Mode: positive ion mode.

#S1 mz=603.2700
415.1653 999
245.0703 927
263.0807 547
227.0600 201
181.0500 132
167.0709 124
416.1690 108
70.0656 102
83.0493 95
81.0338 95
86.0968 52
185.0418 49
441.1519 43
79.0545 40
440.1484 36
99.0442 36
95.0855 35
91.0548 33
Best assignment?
Fragments with one fitting formula: 167.0709 C9H11O3+, 83.0493 C5H7O+, 70.0656 C4H8N+. It comes off at 3.3 min.

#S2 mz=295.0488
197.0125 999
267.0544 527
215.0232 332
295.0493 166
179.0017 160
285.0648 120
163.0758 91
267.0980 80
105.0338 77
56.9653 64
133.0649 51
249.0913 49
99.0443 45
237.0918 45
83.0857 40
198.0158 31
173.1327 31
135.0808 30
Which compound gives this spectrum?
Likely calcium adduct ion: CaC12H15O6+. It comes off at 3.4 min.

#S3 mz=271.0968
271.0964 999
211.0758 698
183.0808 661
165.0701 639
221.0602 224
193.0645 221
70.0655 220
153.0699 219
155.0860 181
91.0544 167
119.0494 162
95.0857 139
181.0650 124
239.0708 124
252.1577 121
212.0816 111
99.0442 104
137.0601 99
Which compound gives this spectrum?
Mass differences fit CH4O to 239.0708, C2H4O2 to 211.0758. Fragments with one fitting formula: 155.0860 C12H11+, 91.0544 C7H7+, 70.0655 C4H8N+. Possible markers: 91.0544 (benzyl or tropylium), 70.0655 (proline immonium). It comes off at 3.3 min.

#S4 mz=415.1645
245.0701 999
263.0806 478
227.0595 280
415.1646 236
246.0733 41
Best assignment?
Formula candidates: C17H27N4O6S+ (96% of fragment height). It comes off at 3.3 min.

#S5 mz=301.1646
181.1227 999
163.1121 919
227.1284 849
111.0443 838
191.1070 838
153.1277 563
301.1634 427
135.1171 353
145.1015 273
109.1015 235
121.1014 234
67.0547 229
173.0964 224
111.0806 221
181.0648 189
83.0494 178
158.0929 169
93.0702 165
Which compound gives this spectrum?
Mass differences fit C6H12O6 to 121.1014. Fragments with one fitting formula: 163.1121 C11H15O+, 153.1277 C10H17O+, 111.0443 C6H7O2+. It comes off at 3.4 min.

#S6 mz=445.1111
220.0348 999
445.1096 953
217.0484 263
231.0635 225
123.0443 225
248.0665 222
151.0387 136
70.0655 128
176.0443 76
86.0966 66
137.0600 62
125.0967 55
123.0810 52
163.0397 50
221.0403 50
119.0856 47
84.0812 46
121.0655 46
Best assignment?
Fragments with one fitting formula: 123.0443 C7H7O2+, 86.0966 C5H12N+, 70.0655 C4H8N+. It comes off at 3.3 min.

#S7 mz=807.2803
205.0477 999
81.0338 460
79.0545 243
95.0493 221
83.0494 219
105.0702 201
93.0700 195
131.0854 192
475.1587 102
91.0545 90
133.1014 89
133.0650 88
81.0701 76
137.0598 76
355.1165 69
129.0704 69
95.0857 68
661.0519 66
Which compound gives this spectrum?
Fragments with one fitting formula: 95.0493 C6H7O+, 81.0338 C5H5O+, 79.0545 C6H7+. It comes off at 3.3 min.

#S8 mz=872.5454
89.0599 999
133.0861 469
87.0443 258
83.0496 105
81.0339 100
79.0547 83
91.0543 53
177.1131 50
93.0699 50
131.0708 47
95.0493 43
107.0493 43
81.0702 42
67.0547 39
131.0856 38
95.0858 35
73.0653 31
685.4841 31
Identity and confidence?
[M+NH4]+ of C38H78O20; best candidate, uncertain: OCCOCCOCCOCCOCCOCCOCCOCCOCCOCCOCCOCCOCCOCCOCCOCCOCCOCCOCCO. Likely class: Organooxygen compounds. It comes off at 3.4 min.
Candidates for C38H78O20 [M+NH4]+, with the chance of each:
  0.70 OCCOCCOCCOCCOCCOCCOCCOCCOCCOCCOCCOCCOCCOCCOCCOCCOCCOCCOCCO
  0.30 something else

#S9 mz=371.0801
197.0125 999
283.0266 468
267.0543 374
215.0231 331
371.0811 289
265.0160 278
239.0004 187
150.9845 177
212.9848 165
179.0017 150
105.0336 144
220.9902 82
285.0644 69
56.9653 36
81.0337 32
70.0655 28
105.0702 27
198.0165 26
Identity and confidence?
Formula candidates: C16H19O8S+ (91% of fragment height). Top candidate: [M+H]+ of C16H18O8S. It comes off at 3.4 min.

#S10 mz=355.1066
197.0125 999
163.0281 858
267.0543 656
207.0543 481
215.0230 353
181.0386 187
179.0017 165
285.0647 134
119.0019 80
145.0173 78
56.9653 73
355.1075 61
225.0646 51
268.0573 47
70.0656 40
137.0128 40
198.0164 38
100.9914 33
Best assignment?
Likely metal adduct ion. It comes off at 3.4 min.

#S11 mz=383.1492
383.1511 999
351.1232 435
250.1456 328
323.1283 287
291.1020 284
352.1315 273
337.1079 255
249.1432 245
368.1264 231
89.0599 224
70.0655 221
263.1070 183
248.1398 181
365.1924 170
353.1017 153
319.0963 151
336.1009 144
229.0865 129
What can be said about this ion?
Mass differences fit CH4O to 351.1232, C2H6O to 337.1079, C2H4O2 to 323.1283. Fragments with one fitting formula: 89.0599 C4H9O2+, 70.0655 C4H8N+. Possible markers: 89.0599 (polyethylene glycol unit), 70.0655 (proline immonium). It comes off at 3.2 min.

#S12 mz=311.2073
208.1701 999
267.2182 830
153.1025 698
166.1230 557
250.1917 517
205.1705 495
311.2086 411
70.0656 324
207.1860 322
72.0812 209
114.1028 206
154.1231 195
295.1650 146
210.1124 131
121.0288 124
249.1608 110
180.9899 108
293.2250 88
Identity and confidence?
Mass differences fit CO2 to 267.2182. Fragments with one fitting formula: 166.1230 C10H16NO+, 153.1025 C8H13N2O+, 70.0656 C4H8N+. Possible markers: 70.0656 (proline immonium). Formula candidates: C15H27N4O3+ (88% of fragment height). It comes off at 3.2 min.

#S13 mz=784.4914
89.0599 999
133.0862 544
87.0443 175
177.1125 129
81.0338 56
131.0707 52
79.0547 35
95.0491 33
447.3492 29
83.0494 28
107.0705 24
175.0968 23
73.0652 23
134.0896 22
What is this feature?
[M+NH4]+ of C34H70O18, probably HO-PEG17-OH, OCCOCCOCCOCCOCCOCCOCCOCCOCCOCCOCCOCCOCCOCCOCCOCCOCCO. It comes off at 3.3 min.
Candidates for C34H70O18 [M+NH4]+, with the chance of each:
  0.87 HO-PEG17-OH, OCCOCCOCCOCCOCCOCCOCCOCCOCCOCCOCCOCCOCCOCCOCCOCCOCCO
  0.13 something else

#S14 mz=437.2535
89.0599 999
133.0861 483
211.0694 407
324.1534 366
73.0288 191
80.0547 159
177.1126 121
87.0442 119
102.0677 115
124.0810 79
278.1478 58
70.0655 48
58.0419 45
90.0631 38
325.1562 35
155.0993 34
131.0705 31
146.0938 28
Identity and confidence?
Fragments with one fitting formula: 133.0861 C6H13O3+, 89.0599 C4H9O2+, 73.0288 C3H5O2+. Possible markers: 133.0861 (polyethylene glycol unit), 89.0599 (polyethylene glycol unit). It comes off at 3.4 min.

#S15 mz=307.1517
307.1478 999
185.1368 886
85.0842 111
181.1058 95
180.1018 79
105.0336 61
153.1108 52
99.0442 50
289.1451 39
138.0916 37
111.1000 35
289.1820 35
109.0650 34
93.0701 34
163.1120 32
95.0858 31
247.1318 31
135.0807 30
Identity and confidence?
Fragments with one fitting formula: 99.0442 C5H7O2+. Formula candidates: C13H27N2O2S2+ (61% of fragment height). It comes off at 3.3 min.

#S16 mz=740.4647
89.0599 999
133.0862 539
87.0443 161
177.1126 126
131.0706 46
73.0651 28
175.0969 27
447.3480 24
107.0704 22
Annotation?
[M+NH4]+ of C32H66O17, probably HO-PEG16-OH, OCCOCCOCCOCCOCCOCCOCCOCCOCCOCCOCCOCCOCCOCCOCCOCCO. Likely class: Organooxygen compounds. It comes off at 3.2 min.
Candidates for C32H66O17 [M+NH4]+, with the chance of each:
  0.84 HO-PEG16-OH, OCCOCCOCCOCCOCCOCCOCCOCCOCCOCCOCCOCCOCCOCCOCCOCCO
  0.16 something else

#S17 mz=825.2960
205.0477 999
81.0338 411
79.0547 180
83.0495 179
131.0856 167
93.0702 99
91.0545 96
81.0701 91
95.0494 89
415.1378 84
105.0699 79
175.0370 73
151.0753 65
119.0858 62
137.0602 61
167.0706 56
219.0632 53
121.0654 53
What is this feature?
Fragments with one fitting formula: 83.0495 C5H7O+, 81.0338 C5H5O+, 79.0547 C6H7+. It comes off at 3.3 min.

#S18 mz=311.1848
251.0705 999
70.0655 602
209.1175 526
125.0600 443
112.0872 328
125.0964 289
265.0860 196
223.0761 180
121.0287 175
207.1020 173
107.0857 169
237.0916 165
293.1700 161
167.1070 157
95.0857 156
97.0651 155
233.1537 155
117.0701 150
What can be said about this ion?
Fragments with one fitting formula: 125.0600 C7H9O2+, 112.0872 C5H10N3+, 70.0655 C4H8N+. Possible markers: 70.0655 (proline immonium). It comes off at 3.3 min.

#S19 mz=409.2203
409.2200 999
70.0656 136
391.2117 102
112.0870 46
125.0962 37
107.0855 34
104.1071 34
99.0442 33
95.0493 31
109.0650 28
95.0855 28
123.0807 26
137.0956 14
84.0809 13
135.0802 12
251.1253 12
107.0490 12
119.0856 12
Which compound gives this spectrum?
Fragments with one fitting formula: 125.0962 C8H13O+, 112.0870 C5H10N3+, 70.0656 C4H8N+. Possible markers: 70.0656 (proline immonium). It comes off at 3.4 min.

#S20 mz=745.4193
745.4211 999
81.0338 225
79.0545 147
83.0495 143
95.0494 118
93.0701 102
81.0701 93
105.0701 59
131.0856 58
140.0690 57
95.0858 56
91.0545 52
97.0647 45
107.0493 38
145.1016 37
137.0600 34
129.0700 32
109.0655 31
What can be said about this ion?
[M+Na]+ of C32H66O17, probably HO-PEG16-OH, OCCOCCOCCOCCOCCOCCOCCOCCOCCOCCOCCOCCOCCOCCOCCOCCO. Likely class: Organooxygen compounds. This ion alone may not settle the call. It comes off at 3.2 min.

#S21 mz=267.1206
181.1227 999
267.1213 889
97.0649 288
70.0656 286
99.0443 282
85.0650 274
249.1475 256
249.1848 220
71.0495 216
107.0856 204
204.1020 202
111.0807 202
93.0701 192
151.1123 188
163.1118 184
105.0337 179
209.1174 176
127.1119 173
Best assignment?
Fragments with one fitting formula: 99.0443 C5H7O2+, 97.0649 C6H9O+, 70.0656 C4H8N+. Possible markers: 70.0656 (proline immonium). It comes off at 3.4 min.

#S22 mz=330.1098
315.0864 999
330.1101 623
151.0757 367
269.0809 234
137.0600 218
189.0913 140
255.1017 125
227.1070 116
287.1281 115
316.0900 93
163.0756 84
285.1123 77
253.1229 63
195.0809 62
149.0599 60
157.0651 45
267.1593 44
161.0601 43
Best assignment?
Likely metal adduct ion. It comes off at 3.2 min.

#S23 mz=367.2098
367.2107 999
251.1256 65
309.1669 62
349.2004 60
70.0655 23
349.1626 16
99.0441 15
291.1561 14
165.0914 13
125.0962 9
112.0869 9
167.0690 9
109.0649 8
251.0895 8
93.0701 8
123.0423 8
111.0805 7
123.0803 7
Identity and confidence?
Mass differences fit H2O to 349.2004. Fragments with one fitting formula: 125.0962 C8H13O+, 99.0441 C5H7O2+, 70.0655 C4H8N+. Possible markers: 70.0655 (proline immonium). It comes off at 3.2 min.

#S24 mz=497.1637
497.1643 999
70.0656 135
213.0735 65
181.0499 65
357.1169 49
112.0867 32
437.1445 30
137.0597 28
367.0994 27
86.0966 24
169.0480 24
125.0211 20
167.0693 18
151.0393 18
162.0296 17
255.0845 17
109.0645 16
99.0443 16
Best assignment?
Mass differences fit C2H4O2 to 437.1445. Fragments with one fitting formula: 112.0867 C5H10N3+, 86.0966 C5H12N+, 70.0656 C4H8N+. Possible markers: 86.0966 (leucine or isoleucine immonium), 70.0656 (proline immonium). It comes off at 3.3 min.

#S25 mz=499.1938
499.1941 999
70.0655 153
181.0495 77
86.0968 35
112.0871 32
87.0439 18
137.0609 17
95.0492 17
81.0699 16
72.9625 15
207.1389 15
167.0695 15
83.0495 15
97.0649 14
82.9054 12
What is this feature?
Fragments with one fitting formula: 112.0871 C5H10N3+, 86.0968 C5H12N+, 70.0655 C4H8N+. Possible markers: 86.0968 (leucine or isoleucine immonium), 70.0655 (proline immonium). Formula candidates: C23H27N6O7+ (84% of fragment height). It comes off at 3.4 min.

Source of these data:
Sample origin: Homo sapiens
Mass spectrometer: Q Exactive
Study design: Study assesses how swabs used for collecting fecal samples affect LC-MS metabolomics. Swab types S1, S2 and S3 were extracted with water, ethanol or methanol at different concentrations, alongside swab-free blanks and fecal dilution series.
Extract: 50% methanol
Swab type: S3
Material: feces
Method: C18 RP-UHPLC Q Exactive positive
Data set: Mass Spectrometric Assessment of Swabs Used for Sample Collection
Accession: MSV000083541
